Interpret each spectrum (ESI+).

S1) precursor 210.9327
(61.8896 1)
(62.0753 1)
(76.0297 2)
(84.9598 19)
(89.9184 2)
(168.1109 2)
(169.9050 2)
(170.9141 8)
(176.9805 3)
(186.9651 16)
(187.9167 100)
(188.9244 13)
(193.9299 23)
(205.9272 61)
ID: Likely inorganic or metal-containing ion. RT 90 s.

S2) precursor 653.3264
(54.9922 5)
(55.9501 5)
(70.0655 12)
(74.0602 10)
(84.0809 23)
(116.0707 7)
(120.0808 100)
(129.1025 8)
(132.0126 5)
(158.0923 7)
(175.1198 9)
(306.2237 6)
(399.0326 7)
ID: Fragments with one fitting formula: 129.1025 C6H13N2O+, 120.0808 C8H10N+, 84.0809 C5H10N+, 74.0602 C3H8NO+, 70.0655 C4H8N+. Possible markers: 120.0808 (phenylalanine immonium), 84.0809 (lysine or pipecolate immonium). Formula: undetermined. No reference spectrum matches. RT 138 s.

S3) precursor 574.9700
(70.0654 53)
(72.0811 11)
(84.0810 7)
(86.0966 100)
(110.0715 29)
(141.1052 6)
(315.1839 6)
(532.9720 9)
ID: Fragments with one fitting formula: 110.0715 C5H8N3+, 86.0966 C5H12N+, 84.0810 C5H10N+, 72.0811 C4H10N+, 70.0654 C4H8N+. Possible markers: 110.0715 (histidine immonium), 86.0966 (leucine or isoleucine immonium), 70.0654 (proline immonium). Formula: undetermined. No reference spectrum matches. RT 227 s.

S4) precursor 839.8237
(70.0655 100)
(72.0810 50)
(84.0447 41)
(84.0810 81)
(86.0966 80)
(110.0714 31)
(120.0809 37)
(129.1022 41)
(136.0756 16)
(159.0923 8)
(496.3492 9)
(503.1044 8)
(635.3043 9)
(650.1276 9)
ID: Fragments with one fitting formula: 86.0966 C5H12N+, 84.0810 C5H10N+, 84.0447 C4H6NO+, 72.0810 C4H10N+, 70.0655 C4H8N+. Possible markers: 86.0966 (leucine or isoleucine immonium), 84.0810 (lysine or pipecolate immonium), 84.0447 (glutamate or glutamine fragment). Formula: undetermined. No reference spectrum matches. RT 255 s.

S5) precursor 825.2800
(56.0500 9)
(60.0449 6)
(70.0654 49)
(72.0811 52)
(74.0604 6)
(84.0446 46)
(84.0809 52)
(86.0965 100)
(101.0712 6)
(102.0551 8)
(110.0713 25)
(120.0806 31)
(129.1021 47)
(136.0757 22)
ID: Fragments with one fitting formula: 129.1021 C6H13N2O+, 86.0965 C5H12N+, 84.0809 C5H10N+, 72.0811 C4H10N+, 70.0654 C4H8N+. Possible markers: 86.0965 (leucine or isoleucine immonium), 84.0809 (lysine or pipecolate immonium), 70.0654 (proline immonium). Formula: undetermined. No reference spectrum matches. RT 272 s.

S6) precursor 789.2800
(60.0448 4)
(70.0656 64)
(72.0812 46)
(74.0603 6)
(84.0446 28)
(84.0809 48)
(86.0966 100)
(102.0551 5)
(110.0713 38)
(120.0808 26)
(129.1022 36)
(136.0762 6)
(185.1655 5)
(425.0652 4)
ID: Fragments with one fitting formula: 110.0713 C5H8N3+, 86.0966 C5H12N+, 84.0809 C5H10N+, 72.0812 C4H10N+, 70.0656 C4H8N+. Possible markers: 110.0713 (histidine immonium), 86.0966 (leucine or isoleucine immonium), 84.0809 (lysine or pipecolate immonium). Formula: undetermined. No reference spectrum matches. RT 274 s.

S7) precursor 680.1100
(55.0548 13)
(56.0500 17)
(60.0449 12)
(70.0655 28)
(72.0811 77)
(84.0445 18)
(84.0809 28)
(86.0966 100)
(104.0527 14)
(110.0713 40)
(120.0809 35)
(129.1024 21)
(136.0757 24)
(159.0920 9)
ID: Fragments with one fitting formula: 120.0809 C8H10N+, 110.0713 C5H8N3+, 86.0966 C5H12N+, 84.0809 C5H10N+, 72.0811 C4H10N+. Possible markers: 120.0809 (phenylalanine immonium), 110.0713 (histidine immonium), 86.0966 (leucine or isoleucine immonium). Formula: undetermined. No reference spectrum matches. RT 281 s.

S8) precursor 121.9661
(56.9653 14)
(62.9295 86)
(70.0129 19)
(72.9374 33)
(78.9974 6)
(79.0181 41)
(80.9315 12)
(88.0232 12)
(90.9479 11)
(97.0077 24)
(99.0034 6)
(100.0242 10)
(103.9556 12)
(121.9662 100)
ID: Precursor loses H2O to 103.9556. Formula: undetermined. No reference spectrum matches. RT 289 s.

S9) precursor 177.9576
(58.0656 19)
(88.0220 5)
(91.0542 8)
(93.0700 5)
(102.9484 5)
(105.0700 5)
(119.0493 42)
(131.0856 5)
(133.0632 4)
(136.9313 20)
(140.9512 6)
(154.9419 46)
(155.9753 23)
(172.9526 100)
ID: Likely inorganic or metal-containing ion. RT 293 s.

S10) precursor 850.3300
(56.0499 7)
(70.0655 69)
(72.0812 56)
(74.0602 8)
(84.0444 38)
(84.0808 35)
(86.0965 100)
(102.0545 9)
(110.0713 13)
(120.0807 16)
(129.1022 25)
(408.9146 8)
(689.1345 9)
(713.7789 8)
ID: Fragments with one fitting formula: 86.0965 C5H12N+, 84.0808 C5H10N+, 84.0444 C4H6NO+, 72.0812 C4H10N+, 70.0655 C4H8N+. Possible markers: 86.0965 (leucine or isoleucine immonium), 84.0808 (lysine or pipecolate immonium), 84.0444 (glutamate or glutamine fragment). Formula: undetermined. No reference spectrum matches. RT 300 s.

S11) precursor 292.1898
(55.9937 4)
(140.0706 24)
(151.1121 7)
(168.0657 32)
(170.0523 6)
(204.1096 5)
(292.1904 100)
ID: Fragments with one fitting formula: 168.0657 C8H10NO3+, 151.1121 C10H15O+, 140.0706 C7H10NO2+. Candidate ion formulas, none certain: C17H26NO3+ 0.22. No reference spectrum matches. RT 314 s.

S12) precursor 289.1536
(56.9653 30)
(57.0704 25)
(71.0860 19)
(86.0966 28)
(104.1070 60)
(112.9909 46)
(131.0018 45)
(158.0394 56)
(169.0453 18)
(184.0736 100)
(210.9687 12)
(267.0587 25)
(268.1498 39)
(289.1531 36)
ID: Fragments with one fitting formula: 104.1070 C5H14NO+, 86.0966 C5H12N+, 71.0860 C5H11+, 57.0704 C4H9+. Possible markers: 104.1070 (choline). Formula: undetermined. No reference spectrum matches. RT 372 s.

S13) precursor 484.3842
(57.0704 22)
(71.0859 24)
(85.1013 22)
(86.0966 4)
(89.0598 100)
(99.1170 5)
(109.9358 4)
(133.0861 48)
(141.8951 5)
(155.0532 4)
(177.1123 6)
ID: Assigned ions: 177.1123 C8H17O4+, 133.0861 C6H13O3+, 89.0598 C4H9O2+, 85.1013 C6H13+, 71.0859 C5H11+, 57.0704 C4H9+. Tentatively CCCCCCCCCCOCCOCCOCCOCCOCCOCCOCCO or a related isomer (C24H50O8, [M+NH4]+). Class: Organooxygen compounds. RT 378 s.
Candidates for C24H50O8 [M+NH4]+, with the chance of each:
  CCCCCCCCCCOCCOCCOCCOCCOCCOCCOCCO (0.65)
  other (0.35)

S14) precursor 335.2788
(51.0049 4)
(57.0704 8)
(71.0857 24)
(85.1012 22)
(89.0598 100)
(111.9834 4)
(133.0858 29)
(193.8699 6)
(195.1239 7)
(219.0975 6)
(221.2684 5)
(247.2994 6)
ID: Assigned ions: 85.1012 C6H13+, 71.0857 C5H11+, 57.0704 C4H9+. Tentatively 2-[2-[2-(2-decoxyethoxy)ethoxy]ethoxy]ethanol, CCCCCCCCCCOCCOCCOCCOCCO or a related isomer (C18H38O5, [M+H]+). Class: Organooxygen compounds. RT 378 s.
Candidates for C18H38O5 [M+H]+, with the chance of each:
  2-[2-[2-(2-decoxyethoxy)ethoxy]ethoxy]ethanol, CCCCCCCCCCOCCOCCOCCOCCO (0.68)
  other (0.32)

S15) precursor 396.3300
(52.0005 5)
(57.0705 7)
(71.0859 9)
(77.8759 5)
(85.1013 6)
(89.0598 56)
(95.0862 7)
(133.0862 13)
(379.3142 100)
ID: Fragments with one fitting formula: 133.0862 C6H13O3+, 95.0862 C7H11+, 89.0598 C4H9O2+, 71.0859 C5H11+, 57.0705 C4H9+. Possible markers: 89.0598 (polyethylene glycol unit). Formula: undetermined. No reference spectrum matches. RT 379 s.

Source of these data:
Species: Mus musculus
Instrument: Q Exactive
Preparation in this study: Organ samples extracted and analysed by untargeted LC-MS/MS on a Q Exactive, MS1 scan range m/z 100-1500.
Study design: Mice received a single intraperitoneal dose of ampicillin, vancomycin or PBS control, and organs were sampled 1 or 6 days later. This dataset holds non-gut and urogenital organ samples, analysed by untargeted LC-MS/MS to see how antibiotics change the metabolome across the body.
Sex: female
Study: ABX 3D Mouse Plates 22-28
